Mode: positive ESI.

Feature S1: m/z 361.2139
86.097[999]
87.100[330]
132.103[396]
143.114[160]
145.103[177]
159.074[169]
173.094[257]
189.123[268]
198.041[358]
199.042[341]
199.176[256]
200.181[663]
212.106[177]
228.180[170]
Tentative composition C16H30N3O6+. What was isolated is the M+1 isotope of that ion. Confidence 0.66. RT = 3.3 min

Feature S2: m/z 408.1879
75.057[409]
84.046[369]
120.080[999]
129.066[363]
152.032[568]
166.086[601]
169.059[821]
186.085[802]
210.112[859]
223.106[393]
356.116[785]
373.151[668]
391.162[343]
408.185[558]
Neutral losses: NH3 to 391.162, H2O + NH3 to 373.151. Small ions: 84.046 C4H6NO+. Possible markers: 84.046 (glutamate or glutamine fragment). RT = 3.3 min

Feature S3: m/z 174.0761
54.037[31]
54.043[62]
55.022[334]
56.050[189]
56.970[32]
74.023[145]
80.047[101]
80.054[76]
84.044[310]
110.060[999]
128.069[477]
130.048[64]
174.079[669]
Neutral losses: CH2O2 + H2O to 110.060. Small ions: 74.023 C2H4NO2+, 56.050 C3H6N+. RT = 3.3 min

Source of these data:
Source given for the study: vinegar
Instrument: Agilent 5977B,  TripleTOF5600
Material: commercial vinegar
Title: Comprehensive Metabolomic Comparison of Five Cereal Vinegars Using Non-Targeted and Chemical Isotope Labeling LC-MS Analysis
